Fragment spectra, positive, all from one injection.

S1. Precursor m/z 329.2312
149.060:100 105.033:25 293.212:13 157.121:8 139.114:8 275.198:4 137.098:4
A weak lead: FA 18:2;O3, C18H32O5, [M+H]+. RT = 4.9 min.
Annotated peaks: m/z 293.212 C18H29O3+ (loss of 2 H2O); m/z 275.198 C18H27O2+ (loss of 3 H2O); m/z 157.121 C9H17O2+ (loss of C9H16O3); m/z 149.060 C9H9O2+ (loss of C9H24O3); m/z 137.098 C9H13O+ (loss of C9H20O4); m/z 105.033 C7H5O+

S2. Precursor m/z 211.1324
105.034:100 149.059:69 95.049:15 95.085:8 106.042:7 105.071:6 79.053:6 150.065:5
Likely formula C12H18O3 ([M+H]+, ion C12H19O3+). RT = 5.0 min.
Annotated peaks: m/z 149.059 C9H9O2+ (loss of C3H10O); m/z 105.071 C8H9+ (loss of C4H10O3); m/z 105.034 C7H5O+ (loss of C5H14O2); m/z 95.085 C7H11+ (loss of C5H8O3); m/z 95.049 C6H7O+ (loss of C6H12O2); m/z 79.053 C6H7+ (loss of C6H12O3)

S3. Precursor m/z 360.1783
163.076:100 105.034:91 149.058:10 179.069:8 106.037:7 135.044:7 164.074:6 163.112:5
[M+NH4]+ of C20H22O5; best candidate, uncertain: Di(propylene glycol) dibenzoate, CC(COCC(C)OC(=O)c1ccccc1)OC(=O)c1ccccc1. Likely class: Benzene and substituted derivatives. RT = 5.0 min.
Annotated peaks: m/z 179.069 C10H11O3+ (loss of C10H15NO2); m/z 163.112 C11H15O+ (loss of C9H11NO4); m/z 163.076 C10H11O2+ (loss of C10H15NO3); m/z 149.058 C9H9O2+; m/z 135.044 C8H7O2+; m/z 105.034 C7H5O+
Structure candidates for C20H22O5 [M+NH4]+, most likely first: 0.62 Di(propylene glycol) dibenzoate, CC(COCC(C)OC(=O)c1ccccc1)OC(=O)c1ccccc1; 0.14 2-(2-benzoyloxypropoxy)propyl benzoate, CC(COC(=O)c1ccccc1)OCC(C)OC(=O)c1ccccc1; 0.06 2-(1-benzoyloxypropan-2-yloxy)propyl benzoate, CC(COC(=O)c1ccccc1)OC(C)COC(=O)c1ccccc1; 0.04 3-(3-benzoyloxypropoxy)propyl benzoate, O=C(OCCCOCCCOC(=O)c1ccccc1)c1ccccc1; 0.14 none of these

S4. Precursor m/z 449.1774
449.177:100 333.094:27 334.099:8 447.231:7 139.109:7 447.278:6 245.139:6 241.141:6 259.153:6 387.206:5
Best ion formula, uncertain: C21H30NaO9+. RT = 5.0 min.
Annotated peaks: m/z 449.177 C21H30NaO9+ precursor; m/z 333.094 C15H18NaO7+ (loss of C6H12O2); m/z 241.141 C11H22NaO4+; m/z 139.109 C7H16NaO+

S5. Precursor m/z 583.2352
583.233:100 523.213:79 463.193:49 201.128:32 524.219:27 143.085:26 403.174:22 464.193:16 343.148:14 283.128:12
Best ion formula, uncertain: C26H40NaO13+. RT = 5.0 min.
Annotated peaks: m/z 583.233 C26H40NaO13+ precursor; m/z 523.213 C24H36NaO11+ (loss of C2H4O2); m/z 403.174 C20H28NaO7+ (loss of C6H12O6); m/z 283.128 C16H20NaO3+; m/z 143.085 C11H11+

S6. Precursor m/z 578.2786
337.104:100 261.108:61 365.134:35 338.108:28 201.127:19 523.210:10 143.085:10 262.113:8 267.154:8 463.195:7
Ion formula C26H44NO13+; adduct and structure open. A better scan would help confirm this. RT = 5.1 min.
Annotated peaks: m/z 463.195 C24H31O9+ (loss of C2H13NO4); m/z 201.127 C14H17O+; m/z 143.085 C11H11+

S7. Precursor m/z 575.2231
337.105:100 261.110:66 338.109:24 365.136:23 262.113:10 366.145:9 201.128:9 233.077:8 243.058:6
Best ion formula, uncertain: C31H36NaO9+. RT = 5.1 min.
Annotated peaks: m/z 233.077 C11H14NaO4+

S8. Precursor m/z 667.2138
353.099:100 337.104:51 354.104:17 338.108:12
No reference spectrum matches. Formula candidates: C27H39O19+ (score 0.10, explains 90%). RT = 5.1 min

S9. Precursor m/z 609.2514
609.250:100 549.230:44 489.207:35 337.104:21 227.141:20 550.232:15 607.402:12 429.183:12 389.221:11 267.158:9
Likely formula C28H42O13 ([M+Na]+, ion C28H42NaO13+). RT = 5.3 min.
Annotated peaks: m/z 609.250 C28H42NaO13+ precursor; m/z 549.230 C26H38NaO11+ (loss of C2H4O2); m/z 389.221 C19H33O8+

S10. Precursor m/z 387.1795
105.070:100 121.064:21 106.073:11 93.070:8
[M+H]+ of C22H26O6; best candidate, uncertain: Cc1ccc(C2OC3COC(c4ccc(C)cc4)OC3C(C(O)CO)O2)cc1. RT = 5.3 min.
Annotated peaks: m/z 121.064 C8H9O+; m/z 105.070 C8H9+; m/z 93.070 C7H9+
Structure candidates for C22H26O6 [M+H]+, most likely first: 0.51 Cc1ccc(C2OC3COC(c4ccc(C)cc4)OC3C(C(O)CO)O2)cc1; 0.05 Cc1ccc(C2OCC(C3OC(c4ccc(C)cc4)OC3C(O)CO)O2)cc1; 0.04 Cc1ccc(C2OCC(C(O)C(O)C3COC(c4ccc(C)cc4)O3)O2)cc1; 0.40 none of these

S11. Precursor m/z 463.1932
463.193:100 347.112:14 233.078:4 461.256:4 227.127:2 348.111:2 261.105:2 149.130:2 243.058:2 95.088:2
Best ion formula, uncertain: C22H32NaO9+. A better scan would help confirm this. RT = 5.3 min.
Annotated peaks: m/z 463.193 C22H32NaO9+ precursor; m/z 347.112 C16H20NaO7+ (loss of C6H12O2); m/z 233.078 C11H14NaO4+; m/z 95.088 C7H11+

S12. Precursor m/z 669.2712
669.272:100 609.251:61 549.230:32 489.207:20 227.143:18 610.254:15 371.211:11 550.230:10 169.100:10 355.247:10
Likely formula C30H46O15 ([M+Na]+, ion C30H46NaO15+). A better scan would help confirm this. RT = 5.4 min.
Annotated peaks: m/z 669.272 C30H46NaO15+ precursor; m/z 609.251 C28H42NaO13+ (loss of C2H4O2); m/z 489.207 C24H34NaO9+ (loss of C6H12O6); m/z 371.211 C19H31O7+

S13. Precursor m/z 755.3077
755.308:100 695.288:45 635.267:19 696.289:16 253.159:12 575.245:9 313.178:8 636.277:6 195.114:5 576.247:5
Best ion formula, uncertain: C34H52NaO17+. RT = 5.5 min.
Annotated peaks: m/z 755.308 C34H52NaO17+ precursor; m/z 695.288 C32H48NaO15+ (loss of C2H4O2); m/z 575.245 C28H40NaO11+ (loss of C6H12O6)

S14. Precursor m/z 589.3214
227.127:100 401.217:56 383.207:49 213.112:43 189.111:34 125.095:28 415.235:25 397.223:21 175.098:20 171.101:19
Best ion formula, uncertain: C29H49O12+. RT = 5.6 min.
Annotated peaks: m/z 415.235 C21H35O8+ (loss of C8H14O4); m/z 401.217 C20H33O8+ (loss of C9H16O4); m/z 397.223 C21H33O7+ (loss of C8H16O5); m/z 383.207 C20H31O7+; m/z 227.127 C12H19O4+; m/z 213.112 C11H17O4+; m/z 189.111 C9H17O4+; m/z 175.098 C8H15O4+; m/z 171.101 C9H15O3+; m/z 125.095 C8H13O+

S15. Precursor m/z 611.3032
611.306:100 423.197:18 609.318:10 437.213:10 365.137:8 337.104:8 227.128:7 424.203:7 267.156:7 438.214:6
Best ion formula, uncertain: C29H48NaO12+. RT = 5.6 min.
Annotated peaks: m/z 611.306 C29H48NaO12+ precursor; m/z 423.197 C20H32NaO8+ (loss of C9H16O4); m/z 267.156 C13H24NaO4+

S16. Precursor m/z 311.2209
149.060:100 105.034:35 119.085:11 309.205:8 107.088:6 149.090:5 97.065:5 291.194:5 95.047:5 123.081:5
Likely formula C18H30O4 ([M+H]+, ion C18H31O4+). RT = 5.7 min.
Annotated peaks: m/z 149.060 C9H9O2+ (loss of C9H22O2); m/z 123.081 C8H11O+ (loss of C10H20O3); m/z 119.085 C9H11+ (loss of C9H20O4); m/z 105.034 C7H5O+; m/z 97.065 C6H9O+

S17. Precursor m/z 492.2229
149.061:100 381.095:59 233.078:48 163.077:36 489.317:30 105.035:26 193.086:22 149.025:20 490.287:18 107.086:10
Likely formula C25H30O9 ([M+NH4]+, ion C25H34NO9+). Likely class: Benzene and substituted derivatives. This ion alone may not settle the call. RT = 5.7 min.
Annotated peaks: m/z 193.086 C11H13O3+; m/z 163.077 C10H11O2+; m/z 149.061 C9H9O2+; m/z 149.025 C8H5O3+; m/z 107.086 C8H11+; m/z 105.035 C7H5O+

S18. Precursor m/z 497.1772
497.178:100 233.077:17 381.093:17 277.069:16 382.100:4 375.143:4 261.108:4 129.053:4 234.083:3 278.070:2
Likely formula C25H30O9 ([M+Na]+, ion C25H30NaO9+). Likely class: Benzene and substituted derivatives. RT = 5.7 min.
Annotated peaks: m/z 497.178 C25H30NaO9+ precursor; m/z 381.093 C19H18NaO7+ (loss of C6H12O2); m/z 261.108 C13H18NaO4+; m/z 233.077 C11H14NaO4+

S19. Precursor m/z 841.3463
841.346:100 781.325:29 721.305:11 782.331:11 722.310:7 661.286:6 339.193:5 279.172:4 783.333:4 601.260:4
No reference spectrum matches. No confident formula. Neutral losses: C2H4O2 to 781.325, C6H12O6 to 661.286. RT = 5.7 min

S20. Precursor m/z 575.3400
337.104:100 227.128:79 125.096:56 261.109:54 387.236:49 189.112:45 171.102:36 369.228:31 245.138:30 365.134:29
Best ion formula, uncertain: C29H51O11+. RT = 5.7 min.
Annotated peaks: m/z 387.236 C20H35O7+ (loss of C9H16O4); m/z 369.228 C20H33O6+; m/z 245.138 C12H21O5+; m/z 227.128 C12H19O4+; m/z 189.112 C9H17O4+; m/z 171.102 C9H15O3+; m/z 125.096 C8H13O+

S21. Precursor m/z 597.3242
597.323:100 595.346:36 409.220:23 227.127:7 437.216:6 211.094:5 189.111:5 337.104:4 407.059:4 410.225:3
Ion formula C29H50NaO11+; adduct and structure open. Likely class: Glycerolipids. A better scan would help confirm this. RT = 5.7 min.
Annotated peaks: m/z 597.323 C29H50NaO11+ precursor; m/z 437.216 C21H34NaO8+ (loss of C8H16O3); m/z 189.111 C9H17O4+

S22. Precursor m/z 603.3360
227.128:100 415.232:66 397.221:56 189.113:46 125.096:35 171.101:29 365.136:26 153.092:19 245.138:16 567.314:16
Best ion formula, uncertain: C30H51O12+. RT = 5.8 min.
Annotated peaks: m/z 567.314 C30H47O10+ (loss of 2 H2O); m/z 415.232 C21H35O8+ (loss of C9H16O4); m/z 397.221 C21H33O7+; m/z 245.138 C12H21O5+; m/z 227.128 C12H19O4+; m/z 189.113 C9H17O4+; m/z 171.101 C9H15O3+; m/z 153.092 C9H13O2+; m/z 125.096 C8H13O+

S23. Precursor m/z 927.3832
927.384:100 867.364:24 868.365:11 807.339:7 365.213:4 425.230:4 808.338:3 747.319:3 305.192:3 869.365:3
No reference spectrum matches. No confident formula. Neutral losses: C2H4O2 to 867.364, C6H12O6 to 747.319. RT = 5.9 min

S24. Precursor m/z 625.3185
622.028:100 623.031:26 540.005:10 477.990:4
Best ion formula, uncertain: C30H50NaO12+. A better scan would help confirm this. Some main peaks are unassigned, so the spectrum may be mixed. RT = 5.9 min

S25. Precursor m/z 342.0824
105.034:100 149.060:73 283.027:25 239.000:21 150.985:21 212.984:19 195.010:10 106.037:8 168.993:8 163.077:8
Reads as calcium adduct ion (CaC17H19N2OCl+). RT = 6.0 min

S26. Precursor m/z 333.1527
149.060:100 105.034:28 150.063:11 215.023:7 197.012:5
[M+NH4]+ of C18H18O5; best candidate, uncertain: Diethylene glycol dibenzoate, O=C(OCCOCCOC(=O)c1ccccc1)c1ccccc1. The selected precursor is its M+1 isotope peak. RT = 6.0 min

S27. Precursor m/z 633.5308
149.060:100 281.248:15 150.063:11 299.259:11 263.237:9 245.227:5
Best ion formula, uncertain: C36H73O8+. A better scan would help confirm this. RT = 6.1 min.
Annotated peaks: m/z 299.259 C18H35O3+; m/z 281.248 C18H33O2+; m/z 263.237 C18H31O+; m/z 245.227 C18H29+; m/z 149.060 C9H9O2+
Structure candidates for C18H36O4 [2M+H]+, most likely first: 0.30 9,10-Dihydroxystearic acid, CCCCCCCCC(O)C(O)CCCCCCCC(=O)O; 0.03 1-[(2S,5R)-5-ethyloxolan-2-yl]dodecane-1,4,5-triol, CCCCCCCC(O)C(O)CCC(O)C1CCC(CC)O1; 0.67 none of these

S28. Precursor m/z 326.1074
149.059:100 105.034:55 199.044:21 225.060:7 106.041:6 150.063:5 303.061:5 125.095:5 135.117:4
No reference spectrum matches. Formula candidates: C15H20NO5S+ (score 0.22, explains 88%); C16H22ClNO2P+ (score 0.09, explains 88%). RT = 6.1 min

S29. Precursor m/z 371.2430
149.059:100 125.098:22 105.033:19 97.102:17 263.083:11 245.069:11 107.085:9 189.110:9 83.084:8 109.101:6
Best ion formula, uncertain: C20H35O6+. This ion alone may not settle the call. RT = 6.1 min.
Annotated peaks: m/z 189.110 C9H17O4+ (loss of C11H18O2); m/z 149.059 C9H9O2+; m/z 125.098 C8H13O+; m/z 109.101 C8H13+; m/z 107.085 C8H11+; m/z 105.033 C7H5O+; m/z 97.102 C7H13+; m/z 83.084 C6H11+

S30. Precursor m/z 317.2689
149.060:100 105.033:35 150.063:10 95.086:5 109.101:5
Likely formula C18H36O4 ([M+H]+, ion C18H37O4+). RT = 6.2 min

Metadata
Sample origin: Homo sapiens
MS platform: maXis
Preparation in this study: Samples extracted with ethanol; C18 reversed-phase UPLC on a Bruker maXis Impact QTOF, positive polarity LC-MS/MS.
Material: skin swab
Method: C18 RP-UPLC maXis Impact positive mode
Clinical group: healthy late preterm infant
